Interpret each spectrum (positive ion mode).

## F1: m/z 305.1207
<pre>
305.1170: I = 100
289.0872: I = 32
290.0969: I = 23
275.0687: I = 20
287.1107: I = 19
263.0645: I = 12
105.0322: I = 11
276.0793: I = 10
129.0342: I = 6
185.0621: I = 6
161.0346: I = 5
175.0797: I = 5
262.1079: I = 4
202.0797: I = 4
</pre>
Precursor loses H2O to 287.1107. Tentatively 8,8-dimethyl-2-phenylpyrano[2,3-f]chromen-4-one, CC1(C)C=Cc2c(ccc3c(=O)cc(-c4ccccc4)oc23)O1 (C20H16O3, [M+H]+). Estimated probability 0.60. It comes off at 304 s.

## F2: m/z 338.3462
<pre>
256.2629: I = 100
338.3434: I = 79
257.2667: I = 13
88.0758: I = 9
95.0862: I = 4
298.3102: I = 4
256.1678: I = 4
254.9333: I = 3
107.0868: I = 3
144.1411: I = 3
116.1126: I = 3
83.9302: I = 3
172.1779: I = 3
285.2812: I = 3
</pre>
Likely N-cyclohexylhexadecanamide, CCCCCCCCCCCCCCCC(=O)NC1CCCCC1 or a close isomer (C22H43NO, [M+H]+). Class: Fatty Acyls. Estimated probability 0.73. It comes off at 310 s.
Possible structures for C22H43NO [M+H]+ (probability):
- N-cyclohexylhexadecanamide, CCCCCCCCCCCCCCCC(=O)NC1CCCCC1: 0.73
- none of these: 0.27

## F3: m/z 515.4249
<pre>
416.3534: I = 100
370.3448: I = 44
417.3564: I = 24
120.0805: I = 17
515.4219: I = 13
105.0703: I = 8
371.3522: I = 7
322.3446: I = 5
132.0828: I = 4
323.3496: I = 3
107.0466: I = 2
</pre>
Best ion formula, uncertain: C32H55N2O3+. Estimated probability 0.69. It comes off at 324 s.
Possible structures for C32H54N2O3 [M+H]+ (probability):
- CCCCCCCCC=CCCCCCCCCN(C(=O)C(N)C(C)C)C(Cc1ccccc1)C(=O)O (in silico): 0.06
- CCCCCCCCC=CCCCCCCCCNC(Cc1ccccc1)C(=O)NC(C(=O)O)C(C)C (in silico): 0.04
- none of these: 0.90

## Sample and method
Mass spectrometer: Maxis II HD Bruker q-TOF
Material: 3-(6,8-dimethoxy-1-oxoisochromen-3-yl)-2-hydroxypropanoic acid
Run type: standard
Data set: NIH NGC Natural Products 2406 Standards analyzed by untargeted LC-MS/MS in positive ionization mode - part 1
Keywords: Natural Products, NIH, Standards, Spectral libraries, Pure compounds
